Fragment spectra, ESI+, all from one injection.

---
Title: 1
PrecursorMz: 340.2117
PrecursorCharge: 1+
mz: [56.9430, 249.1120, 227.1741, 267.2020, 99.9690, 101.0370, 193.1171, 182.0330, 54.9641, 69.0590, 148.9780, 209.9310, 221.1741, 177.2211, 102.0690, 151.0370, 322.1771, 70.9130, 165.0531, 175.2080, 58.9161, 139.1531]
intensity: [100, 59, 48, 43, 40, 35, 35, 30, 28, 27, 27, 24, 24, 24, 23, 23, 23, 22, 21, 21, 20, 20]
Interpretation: Best ion formula, uncertain: C18H30NO5+. It comes off at 47.8 min.

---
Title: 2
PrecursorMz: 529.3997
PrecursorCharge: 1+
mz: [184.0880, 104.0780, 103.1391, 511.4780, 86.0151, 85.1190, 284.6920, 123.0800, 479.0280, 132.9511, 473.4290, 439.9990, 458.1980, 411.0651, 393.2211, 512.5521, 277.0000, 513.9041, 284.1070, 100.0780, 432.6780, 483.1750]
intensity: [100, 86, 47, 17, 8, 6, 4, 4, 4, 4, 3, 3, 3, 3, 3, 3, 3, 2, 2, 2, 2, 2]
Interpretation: Best ion formula, uncertain: C32H53N2O4+. It comes off at 47.8 min.

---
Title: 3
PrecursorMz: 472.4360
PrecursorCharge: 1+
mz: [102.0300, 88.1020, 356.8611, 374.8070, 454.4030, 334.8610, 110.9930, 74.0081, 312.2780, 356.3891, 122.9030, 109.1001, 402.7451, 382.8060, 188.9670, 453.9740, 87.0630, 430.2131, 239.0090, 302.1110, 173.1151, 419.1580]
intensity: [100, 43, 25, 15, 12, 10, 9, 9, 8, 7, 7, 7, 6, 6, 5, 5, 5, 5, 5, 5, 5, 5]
ann: [null, null, null, null, null, null, null, null, null, null, null, "C8H13+", null, null, null, null, null, null, null, null, null, null]
Interpretation: Best ion formula, uncertain: C28H58NO4+. It comes off at 47.8 min.

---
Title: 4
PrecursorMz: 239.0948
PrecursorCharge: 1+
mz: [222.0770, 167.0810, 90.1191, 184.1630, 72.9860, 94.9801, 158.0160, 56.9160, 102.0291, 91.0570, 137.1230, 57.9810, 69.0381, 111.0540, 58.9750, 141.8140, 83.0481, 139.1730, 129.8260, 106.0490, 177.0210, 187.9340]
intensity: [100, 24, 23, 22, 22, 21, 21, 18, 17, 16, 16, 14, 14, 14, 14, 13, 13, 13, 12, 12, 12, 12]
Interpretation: Unassigned. It comes off at 47.8 min.

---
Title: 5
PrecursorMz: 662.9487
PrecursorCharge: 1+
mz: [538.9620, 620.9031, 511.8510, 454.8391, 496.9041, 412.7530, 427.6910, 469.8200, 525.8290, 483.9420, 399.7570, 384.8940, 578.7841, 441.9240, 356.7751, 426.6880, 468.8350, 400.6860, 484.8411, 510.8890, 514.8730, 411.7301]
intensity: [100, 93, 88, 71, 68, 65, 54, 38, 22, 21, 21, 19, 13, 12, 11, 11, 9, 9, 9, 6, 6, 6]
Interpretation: Reads as inorganic or metal-containing ion. It comes off at 47.8 min.

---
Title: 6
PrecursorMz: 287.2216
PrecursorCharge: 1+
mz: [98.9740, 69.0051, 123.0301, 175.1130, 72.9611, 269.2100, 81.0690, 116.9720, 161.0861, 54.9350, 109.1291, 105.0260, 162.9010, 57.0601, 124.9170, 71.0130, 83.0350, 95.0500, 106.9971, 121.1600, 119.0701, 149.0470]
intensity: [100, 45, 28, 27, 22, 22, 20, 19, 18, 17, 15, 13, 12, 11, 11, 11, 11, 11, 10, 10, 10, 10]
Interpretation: Best ion formula, uncertain: C16H31O4+. Some main peaks are unassigned, so the spectrum may be mixed. It comes off at 47.8 min.

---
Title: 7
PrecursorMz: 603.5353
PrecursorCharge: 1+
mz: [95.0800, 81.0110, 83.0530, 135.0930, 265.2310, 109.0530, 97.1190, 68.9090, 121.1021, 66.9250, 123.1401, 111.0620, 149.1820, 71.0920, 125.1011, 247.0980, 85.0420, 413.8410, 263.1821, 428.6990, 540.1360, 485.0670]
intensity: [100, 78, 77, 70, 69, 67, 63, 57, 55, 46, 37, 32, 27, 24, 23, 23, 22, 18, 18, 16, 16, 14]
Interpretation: Best ion formula, uncertain: C39H71O4+. It comes off at 47.8 min.

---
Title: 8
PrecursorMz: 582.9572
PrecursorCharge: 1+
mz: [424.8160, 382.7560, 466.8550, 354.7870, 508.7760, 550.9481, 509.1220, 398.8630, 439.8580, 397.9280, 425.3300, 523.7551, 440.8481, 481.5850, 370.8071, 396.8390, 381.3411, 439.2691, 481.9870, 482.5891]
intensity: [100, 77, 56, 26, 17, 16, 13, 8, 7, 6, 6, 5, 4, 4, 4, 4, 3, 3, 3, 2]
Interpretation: Reads as inorganic or metal-containing ion. It comes off at 47.8 min.

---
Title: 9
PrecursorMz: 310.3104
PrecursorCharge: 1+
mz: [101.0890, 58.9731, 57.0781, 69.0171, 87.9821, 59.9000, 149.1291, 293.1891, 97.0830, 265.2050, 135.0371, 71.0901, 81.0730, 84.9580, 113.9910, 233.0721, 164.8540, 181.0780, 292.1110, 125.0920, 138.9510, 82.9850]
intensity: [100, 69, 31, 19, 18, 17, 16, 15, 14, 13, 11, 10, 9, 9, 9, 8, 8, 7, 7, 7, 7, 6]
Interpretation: Best ion formula, uncertain: C20H40NO+. Some main peaks are unassigned, so the spectrum may be mixed. It comes off at 47.8 min.

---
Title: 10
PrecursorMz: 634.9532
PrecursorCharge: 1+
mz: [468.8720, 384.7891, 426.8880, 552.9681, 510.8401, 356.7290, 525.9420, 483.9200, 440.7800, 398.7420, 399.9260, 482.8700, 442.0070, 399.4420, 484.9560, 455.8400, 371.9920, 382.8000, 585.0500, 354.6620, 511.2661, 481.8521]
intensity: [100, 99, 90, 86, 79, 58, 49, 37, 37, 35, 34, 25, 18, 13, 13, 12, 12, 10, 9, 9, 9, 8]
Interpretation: Reads as inorganic or metal-containing ion. It comes off at 47.8 min.

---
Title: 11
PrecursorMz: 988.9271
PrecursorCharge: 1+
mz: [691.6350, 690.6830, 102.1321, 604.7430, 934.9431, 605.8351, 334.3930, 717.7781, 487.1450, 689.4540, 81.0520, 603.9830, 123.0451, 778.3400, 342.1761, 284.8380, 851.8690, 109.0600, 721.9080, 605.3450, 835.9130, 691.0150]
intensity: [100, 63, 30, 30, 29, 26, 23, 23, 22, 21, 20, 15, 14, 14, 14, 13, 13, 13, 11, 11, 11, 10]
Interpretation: Best ion formula, uncertain: C63H122NO6+. Some main peaks are unassigned, so the spectrum may be mixed. It comes off at 47.8 min.

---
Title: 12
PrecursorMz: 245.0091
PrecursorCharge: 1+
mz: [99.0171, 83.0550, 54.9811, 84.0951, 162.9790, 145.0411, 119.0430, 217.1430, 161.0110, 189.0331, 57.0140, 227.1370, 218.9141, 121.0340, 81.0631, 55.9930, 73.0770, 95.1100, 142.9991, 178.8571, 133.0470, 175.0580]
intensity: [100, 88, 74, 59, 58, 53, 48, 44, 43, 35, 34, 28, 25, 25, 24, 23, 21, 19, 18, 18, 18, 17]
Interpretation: Unassigned. It comes off at 47.8 min.

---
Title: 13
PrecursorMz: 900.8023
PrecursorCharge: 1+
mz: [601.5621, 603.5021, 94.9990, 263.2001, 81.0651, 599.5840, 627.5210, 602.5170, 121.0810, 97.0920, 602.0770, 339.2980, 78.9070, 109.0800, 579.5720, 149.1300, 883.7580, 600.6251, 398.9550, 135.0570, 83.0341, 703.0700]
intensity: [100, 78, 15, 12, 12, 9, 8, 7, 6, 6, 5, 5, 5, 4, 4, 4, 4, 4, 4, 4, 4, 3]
ann: [null, null, null, "C17H27O2+", null, null, null, null, null, null, null, null, null, null, null, null, null, null, null, null, null, null]
Interpretation: Best ion formula, uncertain: C57H106NO6+. Likely class: Glycerolipids. It comes off at 47.8 min.

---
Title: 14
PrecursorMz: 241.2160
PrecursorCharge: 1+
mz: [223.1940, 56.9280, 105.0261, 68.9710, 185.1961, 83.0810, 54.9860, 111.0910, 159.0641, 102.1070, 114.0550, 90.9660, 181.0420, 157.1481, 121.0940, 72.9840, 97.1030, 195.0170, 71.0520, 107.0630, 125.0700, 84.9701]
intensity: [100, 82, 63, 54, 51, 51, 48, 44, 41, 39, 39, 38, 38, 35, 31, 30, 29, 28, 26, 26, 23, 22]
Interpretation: Unassigned. It comes off at 47.8 min.

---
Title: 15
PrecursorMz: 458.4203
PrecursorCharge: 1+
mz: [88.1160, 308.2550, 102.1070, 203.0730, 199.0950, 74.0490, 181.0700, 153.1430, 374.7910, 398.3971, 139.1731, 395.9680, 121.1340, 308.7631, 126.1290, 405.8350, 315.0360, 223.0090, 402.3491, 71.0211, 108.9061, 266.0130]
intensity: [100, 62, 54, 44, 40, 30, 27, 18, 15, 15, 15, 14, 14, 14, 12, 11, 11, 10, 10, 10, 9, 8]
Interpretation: Best ion formula, uncertain: C27H56NO4+. Some main peaks are unassigned, so the spectrum may be mixed. It comes off at 47.8 min.

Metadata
Species: Homo sapiens
Mass spectrometer: Orbitrap Eclipse
Material: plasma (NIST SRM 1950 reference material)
Method: MS/MS in quadrupole linear ion trap
Study: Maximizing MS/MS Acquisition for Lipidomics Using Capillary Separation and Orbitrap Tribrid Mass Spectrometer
